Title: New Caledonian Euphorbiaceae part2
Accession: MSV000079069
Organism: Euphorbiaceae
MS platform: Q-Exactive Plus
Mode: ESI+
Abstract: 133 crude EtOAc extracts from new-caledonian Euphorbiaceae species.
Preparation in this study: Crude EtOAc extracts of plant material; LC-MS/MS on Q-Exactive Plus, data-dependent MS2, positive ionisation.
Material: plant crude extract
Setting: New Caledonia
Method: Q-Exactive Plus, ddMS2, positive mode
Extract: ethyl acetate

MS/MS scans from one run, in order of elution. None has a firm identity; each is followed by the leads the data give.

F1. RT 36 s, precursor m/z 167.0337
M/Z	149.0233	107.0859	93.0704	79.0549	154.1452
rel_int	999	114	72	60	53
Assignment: Low-mass fragments fit 79.0549 C6H7+.

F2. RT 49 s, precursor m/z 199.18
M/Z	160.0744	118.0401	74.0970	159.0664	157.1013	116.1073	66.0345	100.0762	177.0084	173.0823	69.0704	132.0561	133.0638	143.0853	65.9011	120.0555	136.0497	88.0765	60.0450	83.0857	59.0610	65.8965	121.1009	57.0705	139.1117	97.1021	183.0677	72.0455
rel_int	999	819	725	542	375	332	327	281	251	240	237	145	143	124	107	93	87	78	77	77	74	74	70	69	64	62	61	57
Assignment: Low-mass fragments fit 139.1117 C9H15O+, 116.1073 C6H14NO+, 100.0762 C5H10NO+, 83.0857 C6H11+, 74.0970 C4H12N+, 69.0704 C5H9+, 60.0450 C2H6NO+, 59.0610 C2H7N2+, 57.0705 C4H9+.

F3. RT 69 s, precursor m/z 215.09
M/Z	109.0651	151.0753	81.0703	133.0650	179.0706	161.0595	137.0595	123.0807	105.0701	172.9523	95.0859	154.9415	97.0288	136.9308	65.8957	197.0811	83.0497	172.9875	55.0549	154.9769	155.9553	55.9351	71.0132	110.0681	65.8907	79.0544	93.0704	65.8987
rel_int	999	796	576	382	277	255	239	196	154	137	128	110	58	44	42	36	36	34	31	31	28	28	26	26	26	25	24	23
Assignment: Low-mass fragments fit 123.0807 C8H11O+, 109.0651 C7H9O+, 105.0701 C8H9+, 97.0288 C5H5O2+, 95.0859 C7H11+, 81.0703 C6H9+.

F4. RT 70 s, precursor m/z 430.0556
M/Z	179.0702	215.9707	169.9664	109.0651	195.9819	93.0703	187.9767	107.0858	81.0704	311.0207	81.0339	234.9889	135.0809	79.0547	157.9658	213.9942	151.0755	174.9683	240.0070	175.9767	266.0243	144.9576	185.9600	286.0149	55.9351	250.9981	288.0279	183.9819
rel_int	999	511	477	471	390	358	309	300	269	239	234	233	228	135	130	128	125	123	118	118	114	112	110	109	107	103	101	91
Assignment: Likely metal adduct ion.

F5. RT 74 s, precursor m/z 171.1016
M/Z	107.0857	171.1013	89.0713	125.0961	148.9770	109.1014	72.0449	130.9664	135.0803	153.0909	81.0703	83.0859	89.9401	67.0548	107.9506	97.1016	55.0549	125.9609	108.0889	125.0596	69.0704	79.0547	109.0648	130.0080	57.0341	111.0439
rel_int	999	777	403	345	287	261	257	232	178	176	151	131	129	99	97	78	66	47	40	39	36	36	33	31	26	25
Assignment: Low-mass fragments fit 125.0961 C8H13O+, 109.1014 C8H13+, 107.0857 C8H11+, 97.1016 C7H13+, 83.0859 C6H11+, 81.0703 C6H9+, 67.0548 C5H7+, 55.0549 C4H7+.

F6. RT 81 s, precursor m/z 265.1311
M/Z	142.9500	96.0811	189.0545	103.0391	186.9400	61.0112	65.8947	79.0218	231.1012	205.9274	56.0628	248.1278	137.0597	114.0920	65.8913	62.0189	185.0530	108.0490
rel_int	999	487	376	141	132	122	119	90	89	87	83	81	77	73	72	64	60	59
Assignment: Low-mass fragments fit 114.0920 C6H12NO+, 103.0391 C4H7O3+, 96.0811 C6H10N+.

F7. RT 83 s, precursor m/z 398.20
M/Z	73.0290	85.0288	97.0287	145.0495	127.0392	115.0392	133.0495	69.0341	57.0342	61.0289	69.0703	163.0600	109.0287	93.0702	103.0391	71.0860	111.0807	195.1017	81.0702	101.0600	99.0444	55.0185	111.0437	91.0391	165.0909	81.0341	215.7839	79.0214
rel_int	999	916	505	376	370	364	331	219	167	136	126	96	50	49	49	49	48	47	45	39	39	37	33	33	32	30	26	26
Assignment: Low-mass fragments fit 127.0392 C6H7O3+, 115.0392 C5H7O3+, 97.0287 C5H5O2+, 85.0288 C4H5O2+, 73.0290 C3H5O2+, 69.0703 C5H9+, 69.0341 C4H5O+, 61.0289 C2H5O2+, 57.0342 C3H5O+.

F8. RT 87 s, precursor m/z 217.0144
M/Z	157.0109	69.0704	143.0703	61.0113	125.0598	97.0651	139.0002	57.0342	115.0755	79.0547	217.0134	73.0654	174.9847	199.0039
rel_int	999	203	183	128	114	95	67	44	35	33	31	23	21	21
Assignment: Not annotated.

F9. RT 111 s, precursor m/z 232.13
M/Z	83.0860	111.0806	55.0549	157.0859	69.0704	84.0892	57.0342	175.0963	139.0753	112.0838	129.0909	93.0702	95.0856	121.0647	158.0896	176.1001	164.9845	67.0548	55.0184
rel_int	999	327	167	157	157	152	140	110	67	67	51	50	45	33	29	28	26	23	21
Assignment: Low-mass fragments fit 157.0859 C8H13O3+, 129.0909 C7H13O2+, 111.0806 C7H11O+, 93.0702 C7H9+, 83.0860 C6H11+, 69.0704 C5H9+, 57.0342 C3H5O+, 55.0549 C4H7+.

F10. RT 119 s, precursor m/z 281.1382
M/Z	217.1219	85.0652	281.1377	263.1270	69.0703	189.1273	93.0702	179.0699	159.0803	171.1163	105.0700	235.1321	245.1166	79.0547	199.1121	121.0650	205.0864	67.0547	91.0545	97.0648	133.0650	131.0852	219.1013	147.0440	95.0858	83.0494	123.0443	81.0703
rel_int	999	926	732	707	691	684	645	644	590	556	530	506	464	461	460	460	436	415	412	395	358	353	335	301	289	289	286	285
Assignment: Low-mass fragments fit 131.0852 C10H11+, 123.0443 C7H7O2+, 121.0650 C8H9O+, 105.0700 C8H9+, 97.0648 C6H9O+, 95.0858 C7H11+, 93.0702 C7H9+, 91.0545 C7H7+, 85.0652 C5H9O+, 83.0494 C5H7O+, 81.0703 C6H9+, 79.0547 C6H7+, 69.0703 C5H9+, 67.0547 C5H7+.

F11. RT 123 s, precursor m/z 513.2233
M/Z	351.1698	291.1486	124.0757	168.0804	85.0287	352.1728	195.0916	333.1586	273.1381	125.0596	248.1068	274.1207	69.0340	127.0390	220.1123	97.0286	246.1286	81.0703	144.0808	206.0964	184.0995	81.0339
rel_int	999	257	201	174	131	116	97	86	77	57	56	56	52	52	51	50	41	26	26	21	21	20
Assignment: Low-mass fragments fit 127.0390 C6H7O3+, 125.0596 C7H9O2+, 124.0757 C7H10NO+, 85.0287 C4H5O2+, 69.0340 C4H5O+.

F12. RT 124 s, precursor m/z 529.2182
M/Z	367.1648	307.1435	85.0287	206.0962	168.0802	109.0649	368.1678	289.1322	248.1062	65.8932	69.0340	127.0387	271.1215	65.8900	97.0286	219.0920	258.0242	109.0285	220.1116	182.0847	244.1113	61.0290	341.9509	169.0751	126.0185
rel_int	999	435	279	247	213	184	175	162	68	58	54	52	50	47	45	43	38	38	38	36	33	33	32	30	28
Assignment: Low-mass fragments fit 109.0649 C7H9O+, 85.0287 C4H5O2+, 69.0340 C4H5O+.

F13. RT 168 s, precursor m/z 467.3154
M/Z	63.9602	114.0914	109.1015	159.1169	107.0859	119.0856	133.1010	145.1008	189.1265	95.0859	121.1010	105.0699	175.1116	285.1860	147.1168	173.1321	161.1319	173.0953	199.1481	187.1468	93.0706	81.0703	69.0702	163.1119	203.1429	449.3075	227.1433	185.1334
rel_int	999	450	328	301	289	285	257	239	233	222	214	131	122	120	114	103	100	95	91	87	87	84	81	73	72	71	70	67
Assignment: Low-mass fragments fit 163.1119 C11H15O+, 119.0856 C9H11+, 114.0914 C6H12NO+, 109.1015 C8H13+, 107.0859 C8H11+, 105.0699 C8H9+, 95.0859 C7H11+, 93.0706 C7H9+, 81.0703 C6H9+, 69.0702 C5H9+.

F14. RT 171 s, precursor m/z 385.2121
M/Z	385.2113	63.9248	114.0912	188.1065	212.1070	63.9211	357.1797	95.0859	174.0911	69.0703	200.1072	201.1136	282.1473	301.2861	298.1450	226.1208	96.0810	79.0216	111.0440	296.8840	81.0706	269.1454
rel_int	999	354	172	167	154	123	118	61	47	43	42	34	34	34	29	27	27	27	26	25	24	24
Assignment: Low-mass fragments fit 114.0912 C6H12NO+, 111.0440 C6H7O2+, 96.0810 C6H10N+, 95.0859 C7H11+, 81.0706 C6H9+, 69.0703 C5H9+.

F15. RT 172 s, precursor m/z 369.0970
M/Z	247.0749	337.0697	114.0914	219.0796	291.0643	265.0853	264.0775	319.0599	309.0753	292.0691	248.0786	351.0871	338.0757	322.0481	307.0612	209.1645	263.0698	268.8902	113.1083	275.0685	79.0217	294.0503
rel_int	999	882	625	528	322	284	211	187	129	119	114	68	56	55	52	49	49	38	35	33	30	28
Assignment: Low-mass fragments fit 114.0914 C6H12NO+.

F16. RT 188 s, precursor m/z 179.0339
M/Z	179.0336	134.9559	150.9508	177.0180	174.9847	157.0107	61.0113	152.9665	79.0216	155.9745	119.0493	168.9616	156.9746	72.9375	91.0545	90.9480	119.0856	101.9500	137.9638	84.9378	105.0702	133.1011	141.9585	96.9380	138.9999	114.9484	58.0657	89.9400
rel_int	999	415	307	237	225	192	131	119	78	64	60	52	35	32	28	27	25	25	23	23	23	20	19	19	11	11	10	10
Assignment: Low-mass fragments fit 91.0545 C7H7+.

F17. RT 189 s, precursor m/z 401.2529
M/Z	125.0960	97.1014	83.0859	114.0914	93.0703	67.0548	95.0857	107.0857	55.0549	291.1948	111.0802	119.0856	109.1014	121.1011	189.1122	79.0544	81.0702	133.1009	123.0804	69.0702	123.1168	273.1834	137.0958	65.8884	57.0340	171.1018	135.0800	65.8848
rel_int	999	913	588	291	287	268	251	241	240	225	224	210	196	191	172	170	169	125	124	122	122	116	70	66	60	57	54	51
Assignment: Low-mass fragments fit 171.1018 C9H15O3+, 125.0960 C8H13O+, 123.0804 C8H11O+, 119.0856 C9H11+, 114.0914 C6H12NO+, 109.1014 C8H13+, 107.0857 C8H11+, 97.1014 C7H13+, 95.0857 C7H11+, 93.0703 C7H9+, 83.0859 C6H11+, 81.0702 C6H9+, 79.0544 C6H7+, 69.0702 C5H9+, 67.0548 C5H7+, 57.0340 C3H5O+, 55.0549 C4H7+.

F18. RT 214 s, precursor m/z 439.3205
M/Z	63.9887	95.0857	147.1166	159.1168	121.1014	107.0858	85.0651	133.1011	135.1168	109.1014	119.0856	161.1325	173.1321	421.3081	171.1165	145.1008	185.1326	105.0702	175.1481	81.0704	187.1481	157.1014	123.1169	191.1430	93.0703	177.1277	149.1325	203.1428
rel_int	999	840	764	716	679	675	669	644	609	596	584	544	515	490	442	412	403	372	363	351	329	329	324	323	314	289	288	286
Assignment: Low-mass fragments fit 173.1321 C13H17+, 157.1014 C12H13+, 145.1008 C11H13+, 119.0856 C9H11+, 109.1014 C8H13+, 107.0858 C8H11+, 105.0702 C8H9+, 95.0857 C7H11+, 93.0703 C7H9+, 85.0651 C5H9O+, 81.0704 C6H9+.

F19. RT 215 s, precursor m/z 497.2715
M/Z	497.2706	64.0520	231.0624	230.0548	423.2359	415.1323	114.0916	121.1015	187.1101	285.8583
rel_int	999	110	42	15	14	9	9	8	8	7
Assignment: Low-mass fragments fit 114.0916 C6H12NO+.
